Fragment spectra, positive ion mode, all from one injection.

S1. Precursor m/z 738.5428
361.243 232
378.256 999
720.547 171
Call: Composition C42H77NO7P+; not identified further. Likely class: Glycerophospholipids. A better scan would help confirm this. Confidence 0.98. tR 1275 s.

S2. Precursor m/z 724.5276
361.317 277
364.285 999 C22H38NO3+
364.921 27
583.526 22
706.578 159
Call: Composition C41H75NO7P+; not identified further. A better scan would help confirm this. Confidence 0.98. tR 1221 s.

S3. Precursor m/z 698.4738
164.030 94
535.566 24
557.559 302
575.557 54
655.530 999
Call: Composition C36H70NNaO8P+; not identified further. A better scan would help confirm this. Some main peaks are unassigned, so the spectrum may be mixed. tR 1090 s.

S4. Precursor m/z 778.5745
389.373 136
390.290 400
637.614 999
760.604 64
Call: Ion formula probably C45H81NO7P+. tR 1310 s.

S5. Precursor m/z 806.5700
146.982 425 C2H5NaO4P+
184.074 22
491.254 30
601.520 253 C39H69O4+
623.502 999
747.494 550 C41H73NaO8P+ (C3H9N lost)
806.569 317 C44H82NNaO8P+ (precursor)
Call: Likely the lipid PC 36:3 (C44H82NO8P, [M+Na]+). Confidence 0.83. tR 1176 s.

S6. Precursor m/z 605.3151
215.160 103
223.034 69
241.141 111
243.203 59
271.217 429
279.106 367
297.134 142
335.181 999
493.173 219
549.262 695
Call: Composition C33H51O6P2+; not identified further. A better scan would help confirm this. Some main peaks are unassigned, so the spectrum may be mixed. tR 1225 s.

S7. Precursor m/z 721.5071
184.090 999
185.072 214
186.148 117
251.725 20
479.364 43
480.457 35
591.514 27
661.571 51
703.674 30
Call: Ion formula probably C38H73O12+. A better scan would help confirm this. tR 1281 s.

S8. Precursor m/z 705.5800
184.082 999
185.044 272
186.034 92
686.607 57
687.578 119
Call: Ion formula probably C40H82O7P+. A better scan would help confirm this. Some main peaks are unassigned, so the spectrum may be mixed. tR 1104 s.

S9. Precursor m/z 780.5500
146.982 594 C2H5NaO4P+
222.848 36
427.220 36
492.421 36
499.805 38
535.291 35
575.506 309
597.486 999
721.477 558 C39H71NaO8P+ (C3H9N lost)
780.552 412 C42H80NNaO8P+ (precursor)
Call: C42H80NNaO8P+; most likely C42H80NO8P as [M+Na]+. No structure assigned. Likely class: Glycerophospholipids. Confidence 0.81. tR 1141 s.

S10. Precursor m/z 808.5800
146.982 542 C2H5NaO4P+
465.241 24
502.328 29
506.358 21
603.534 313
625.516 999
749.509 610 C41H75NaO8P+ (C3H9N lost)
808.584 392 C44H84NNaO8P+ (precursor)
Call: Ion formula probably C44H84NNaO8P+. Likely class: Glycerophospholipids. Confidence 0.64. tR 1256 s.

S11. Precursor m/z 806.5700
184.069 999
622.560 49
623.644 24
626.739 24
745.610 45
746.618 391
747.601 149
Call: Composition C46H81NO8P+; not identified further. Some main peaks are unassigned, so the spectrum may be mixed. tR 1089 s.

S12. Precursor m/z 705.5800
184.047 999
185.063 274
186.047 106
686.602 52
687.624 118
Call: Ion formula probably C40H82O7P+. A better scan would help confirm this. Some main peaks are unassigned, so the spectrum may be mixed. tR 1095 s.

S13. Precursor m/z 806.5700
146.982 515 C2H5NaO4P+
184.074 57
465.238 34
601.520 260 C39H69O4+
623.502 999
624.505 44
747.494 545 C41H73NaO8P+ (C3H9N lost)
748.502 29
806.568 332 C44H82NNaO8P+ (precursor)
Call: Ion formula probably C44H82NNaO8P+. Confidence 0.74. tR 1153 s.

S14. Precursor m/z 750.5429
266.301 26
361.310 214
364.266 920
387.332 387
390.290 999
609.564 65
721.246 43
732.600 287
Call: Ion formula probably C43H77NO7P+. A better scan would help confirm this. tR 1223 s.

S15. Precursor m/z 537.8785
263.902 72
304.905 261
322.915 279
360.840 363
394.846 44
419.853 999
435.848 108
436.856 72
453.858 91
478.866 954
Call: Likely inorganic or metal-containing ion. Confidence 0.80. tR 1111 s.

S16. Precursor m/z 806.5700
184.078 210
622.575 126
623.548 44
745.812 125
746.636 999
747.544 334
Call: Ion formula probably C46H81NO8P+. A better scan would help confirm this. Some main peaks are unassigned, so the spectrum may be mixed. tR 1061 s.

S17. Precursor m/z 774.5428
184.077 93
385.318 285
390.316 999 C28H40N+
633.612 33
756.619 162
Call: Ion formula probably C45H77NO7P+. A better scan would help confirm this. Confidence 0.79. tR 1196 s.

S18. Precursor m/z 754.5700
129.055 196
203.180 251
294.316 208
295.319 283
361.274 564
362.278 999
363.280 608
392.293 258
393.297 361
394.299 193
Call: By mass alone: 129.055 C6H9O3+. tR 1314 s.

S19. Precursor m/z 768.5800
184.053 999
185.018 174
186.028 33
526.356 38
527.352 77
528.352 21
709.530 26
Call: Ion formula probably C44H81NO7P+. What was isolated is the M+2 isotope of that ion. Confidence 0.50. tR 1183 s.

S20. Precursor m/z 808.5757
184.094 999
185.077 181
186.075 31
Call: Ion formula probably C46H81NO8P+. What was isolated is the M+2 isotope of that ion. tR 1101 s.

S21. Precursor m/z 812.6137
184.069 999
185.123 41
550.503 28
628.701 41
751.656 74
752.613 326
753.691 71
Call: Ion formula probably C46H87NO8P+. Some main peaks are unassigned, so the spectrum may be mixed. tR 1260 s.

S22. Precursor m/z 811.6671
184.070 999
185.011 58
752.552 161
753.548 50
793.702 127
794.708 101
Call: Composition C47H92N2O6P+; not identified further. A better scan would help confirm this. tR 1332 s.

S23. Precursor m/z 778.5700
91.054 150 C7H7+
93.070 120 C7H9+
119.085 112 C9H11+
295.320 134
385.273 311
386.278 559
387.281 437
389.306 999 C25H41O3+
390.276 138 C20H41NO4P+
393.296 122
Call: Ion formula probably C45H81NO7P+. A better scan would help confirm this. Confidence 0.69. tR 1296 s.

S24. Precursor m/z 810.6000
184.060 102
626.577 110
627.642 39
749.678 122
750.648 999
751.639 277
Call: Ion formula probably C46H85NO8P+. Some main peaks are unassigned, so the spectrum may be mixed. tR 1259 s.

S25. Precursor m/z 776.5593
184.128 26
294.353 20
385.325 309
392.296 999 C27H38NO+
392.933 30
635.580 30
651.601 42
652.580 30
732.541 32
758.603 163
Call: Ion formula probably C45H79NO7P+. Likely class: Glycerophospholipids. Confidence 0.85. tR 1292 s.

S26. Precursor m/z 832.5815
146.982 471 C2H5NaO4P+
341.305 84 C21H41O3+
469.269 21
489.237 49 C25H39NaO6P+
627.535 153
649.517 999
773.509 118 C43H75NaO8P+ (C3H9N lost)
832.583 33 C46H84NNaO8P+ (precursor)
Call: A weak lead: PC 38:4, C46H84NO8P, [M+Na]+. Confidence 0.50. tR 1253 s.

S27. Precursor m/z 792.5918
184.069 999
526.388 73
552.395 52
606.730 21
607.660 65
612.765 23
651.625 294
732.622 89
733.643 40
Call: Ion formula probably C46H83NO7P+. A better scan would help confirm this. Some main peaks are unassigned, so the spectrum may be mixed. tR 1190 s.

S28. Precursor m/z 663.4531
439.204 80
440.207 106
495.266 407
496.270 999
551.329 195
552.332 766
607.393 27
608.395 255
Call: [M+H]+ of C42H63O4P, probably Tris(2,4-di-tert-butylphenyl)phosphate, CC(C)(C)c1ccc(OP(=O)(Oc2ccc(C(C)(C)C)cc2C(C)(C)C)Oc2ccc(C(C)(C)C)cc2C(C)(C)C)c(C(C)(C)C)c1. tR 1272 s.

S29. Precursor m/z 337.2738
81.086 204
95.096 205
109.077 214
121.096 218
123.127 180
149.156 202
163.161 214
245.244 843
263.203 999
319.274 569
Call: Ion formula probably C21H37O3+. A better scan would help confirm this. tR 1350 s.

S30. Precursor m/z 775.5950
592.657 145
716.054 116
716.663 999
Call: Ion formula probably C42H84N2O8P+. A better scan would help confirm this. Some main peaks are unassigned, so the spectrum may be mixed. tR 1166 s.

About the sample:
Sample origin: Homo sapiens
Instrument: LTQ Velos ETD
Run details: material: blood plasma; method: LC-MS/MS lipidomics, positive mode; clinical group: undiagnosed disease network participant (proband or relative)
Study: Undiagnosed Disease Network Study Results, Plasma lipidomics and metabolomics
